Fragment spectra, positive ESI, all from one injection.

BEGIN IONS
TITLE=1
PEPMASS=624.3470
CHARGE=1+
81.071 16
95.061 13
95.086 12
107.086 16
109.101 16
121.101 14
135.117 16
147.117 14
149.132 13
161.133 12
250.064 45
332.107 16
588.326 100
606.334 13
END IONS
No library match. No formula scored well. Neutral losses: 2 H2O to 588.326. Fragments with one fitting formula: 161.133 C12H17+, 149.132 C11H17+, 147.117 C11H15+, 135.117 C10H15+, 121.101 C9H13+, 109.101 C8H13+, 107.086 C8H11+, 95.086 C7H11+, 95.061 C5H7N2+, 81.071 C6H9+. Retention 5.0 min.

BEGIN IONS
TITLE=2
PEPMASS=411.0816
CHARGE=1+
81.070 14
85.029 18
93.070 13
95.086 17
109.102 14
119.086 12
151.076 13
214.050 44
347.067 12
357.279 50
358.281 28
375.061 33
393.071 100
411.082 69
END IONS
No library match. No formula scored well. Neutral losses: H2O to 393.071, 2 H2O to 375.061, CH2O2 + H2O to 347.067. Fragments with one fitting formula: 151.076 C9H11O2+, 119.086 C9H11+, 109.102 C8H13+, 95.086 C7H11+, 93.070 C7H9+, 85.029 C4H5O2+, 81.070 C6H9+. Retention 4.8 min.

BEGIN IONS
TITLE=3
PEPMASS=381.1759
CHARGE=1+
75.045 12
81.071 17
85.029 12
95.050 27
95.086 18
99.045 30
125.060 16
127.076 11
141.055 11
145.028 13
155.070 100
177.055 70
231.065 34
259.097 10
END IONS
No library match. No formula scored well. Fragments with one fitting formula: 155.070 C8H11O3+, 141.055 C7H9O3+, 127.076 C7H11O2+, 125.060 C7H9O2+, 99.045 C5H7O2+, 95.086 C7H11+, 95.050 C6H7O+, 85.029 C4H5O2+, 81.071 C6H9+, 75.045 C3H7O2+. Retention 4.7 min.

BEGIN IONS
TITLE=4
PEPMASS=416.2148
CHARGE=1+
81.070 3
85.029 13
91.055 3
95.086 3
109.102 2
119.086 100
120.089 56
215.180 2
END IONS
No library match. No formula scored well. Fragments with one fitting formula: 119.086 C9H11+, 85.029 C4H5O2+. Retention 4.7 min.

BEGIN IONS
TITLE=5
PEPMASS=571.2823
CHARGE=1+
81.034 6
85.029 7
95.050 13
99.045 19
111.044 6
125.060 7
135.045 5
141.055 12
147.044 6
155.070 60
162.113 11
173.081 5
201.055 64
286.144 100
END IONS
The ion at 286.144 would be the monomer if this is a proton-bound dimer. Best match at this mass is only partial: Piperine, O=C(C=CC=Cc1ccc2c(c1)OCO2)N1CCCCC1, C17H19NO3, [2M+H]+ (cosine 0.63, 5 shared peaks). No formula scored well. Fragments with one fitting formula: 173.081 C8H13O4+, 162.113 C7H16NO3+, 155.070 C8H11O3+, 141.055 C7H9O3+, 125.060 C7H9O2+, 111.044 C6H7O2+, 99.045 C5H7O2+, 95.050 C6H7O+, 85.029 C4H5O2+. Retention 4.6 min.

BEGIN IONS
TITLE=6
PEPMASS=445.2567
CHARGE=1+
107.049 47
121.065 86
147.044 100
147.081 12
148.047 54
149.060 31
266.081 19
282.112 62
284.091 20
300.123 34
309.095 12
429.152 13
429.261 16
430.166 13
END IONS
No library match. No formula scored well. Fragments with one fitting formula: 121.065 C8H9O+, 107.049 C7H7O+. Retention 4.5 min.

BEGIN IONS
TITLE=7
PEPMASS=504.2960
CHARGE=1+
67.055 6 C5H7+
81.071 11 C6H9+
95.086 9 C7H11+
109.101 6 C8H13+
120.081 32 C8H10N+
135.117 6 C10H15+
149.133 5 C11H17+
166.086 45 C9H12NO2+
215.179 5 C16H23+
321.258 5 C24H33+
326.212 29 C21H28NO2+
339.270 13 C24H35O+
344.222 100 C21H30NO3+
383.187 8
END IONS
Tentative composition C28H42NO7+. Retention 5.1 min.

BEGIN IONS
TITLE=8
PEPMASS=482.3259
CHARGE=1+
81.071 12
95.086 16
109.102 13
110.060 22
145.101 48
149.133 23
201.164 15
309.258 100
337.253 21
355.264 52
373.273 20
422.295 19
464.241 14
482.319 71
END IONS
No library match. No formula scored well. Fragments with one fitting formula: 149.133 C11H17+, 145.101 C11H13+, 110.060 C6H8NO+, 109.102 C8H13+. Retention 5.2 min.

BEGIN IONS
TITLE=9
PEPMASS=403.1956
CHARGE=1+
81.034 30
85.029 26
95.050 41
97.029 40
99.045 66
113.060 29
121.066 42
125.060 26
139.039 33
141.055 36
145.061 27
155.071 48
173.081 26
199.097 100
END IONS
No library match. Formula candidates: C19H31O9+, score 0.32. Fragments with one fitting formula: 173.081 C8H13O4+, 155.071 C8H11O3+, 145.061 C5H9N2O3+, 141.055 C7H9O3+, 139.039 C7H7O3+, 125.060 C7H9O2+, 113.060 C6H9O2+, 99.045 C5H7O2+, 97.029 C5H5O2+, 95.050 C6H7O+, 85.029 C4H5O2+. Retention 4.8 min.

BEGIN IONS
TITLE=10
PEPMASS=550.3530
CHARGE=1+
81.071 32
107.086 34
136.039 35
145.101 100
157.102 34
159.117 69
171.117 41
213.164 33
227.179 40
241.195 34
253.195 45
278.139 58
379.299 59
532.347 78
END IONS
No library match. No formula scored well. Fragments with one fitting formula: 171.117 C13H15+, 159.117 C12H15+, 157.102 C12H13+, 145.101 C11H13+, 107.086 C8H11+. Retention 5.0 min.

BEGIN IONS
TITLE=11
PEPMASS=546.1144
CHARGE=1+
147.044 5 C9H7O2+
303.077 6 C18H11N2O3+
331.072 22 C19H11N2O4+
349.082 12 C19H13N2O5+
385.294 9
436.093 5 C25H14N3O5+
438.074 5
456.083 8 C24H14N3O7+
464.087 6
467.087 8
492.082 24 C24H16N2O10+•
510.094 73 C27H16N3O8+
528.104 100 C27H18N3O9+
546.115 83 C27H20N3O10+ precursor
END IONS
Tentative composition C27H20N3O10+. Retention 5.2 min.

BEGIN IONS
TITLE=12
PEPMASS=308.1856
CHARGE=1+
57.071 5 C4H9+
69.071 3
71.086 10 C5H11+
81.071 7 C6H9+
85.102 7 C6H13+
95.086 9 C7H11+
108.045 6 C6H6NO+
110.060 5 C6H8NO+
136.039 83 C7H6NO2+
154.050 10 C7H8NO3+
155.143 9 C10H19O+
264.196 2
290.175 41 C17H24NO3+
308.186 100 C17H26NO4+ precursor
END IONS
Tentatively 5-(decanoylamino)-2-hydroxybenzoic acid, CCCCCCCCCC(=O)Nc1ccc(O)c(C(=O)O)c1 (C17H25NO4, [M+H]+). Class: Benzene and substituted derivatives. Retention 5.1 min.
Chance of each structure for C17H25NO4 [M+H]+: 5-(decanoylamino)-2-hydroxybenzoic acid, CCCCCCCCCC(=O)Nc1ccc(O)c(C(=O)O)c1: 0.70 | something else: 0.30

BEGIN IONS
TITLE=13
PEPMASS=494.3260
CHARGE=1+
81.071 22 C6H9+
95.086 20 C7H11+
107.086 23 C8H11+
109.102 15 C8H13+
121.101 21 C9H13+
135.117 24 C10H15+
136.039 34 C7H6NO2+
149.133 19 C11H17+
154.050 20 C7H8NO3+
177.128 18 C12H17O+
236.092 17 C12H14NO4+
323.273 27
341.283 29
494.326 100 C31H44NO4+ precursor
END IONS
Tentative composition C31H44NO4+. Retention 5.0 min.

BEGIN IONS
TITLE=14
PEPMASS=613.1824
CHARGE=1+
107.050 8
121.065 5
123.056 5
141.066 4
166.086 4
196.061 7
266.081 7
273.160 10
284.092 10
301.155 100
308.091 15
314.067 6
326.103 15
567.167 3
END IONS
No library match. No formula scored well. Fragments with one fitting formula: 123.056 C6H7N2O+, 107.050 C7H7O+. Retention 4.6 min.

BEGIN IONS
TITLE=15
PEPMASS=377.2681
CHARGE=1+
67.055 13 C5H7+
81.070 12 C6H9+
85.029 15 C4H5O2+
95.086 10 C7H11+
103.040 19 C4H7O3+
107.086 8 C8H11+
119.086 10 C9H11+
121.101 12 C9H13+
147.117 10 C11H15+
217.195 22 C16H25+
299.236 15
317.247 9 C19H34NaO2+
359.255 12
377.266 100 C21H38NaO4+ precursor
END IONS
Tentative composition C21H38NaO4+. Retention 5.2 min.

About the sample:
Organism or sample type: Homo sapiens
Acquired on: Q Exactive
Study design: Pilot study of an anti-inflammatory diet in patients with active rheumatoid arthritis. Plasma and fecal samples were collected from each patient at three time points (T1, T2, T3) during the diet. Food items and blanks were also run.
Sample: clinical group: rheumatoid arthritis; extract: methanol-water (1:1); material: feces; treatment: anti-inflammatory diet; method: C18 reverse phase, ESI positive, Q Exactive; time: visit T1
Dataset: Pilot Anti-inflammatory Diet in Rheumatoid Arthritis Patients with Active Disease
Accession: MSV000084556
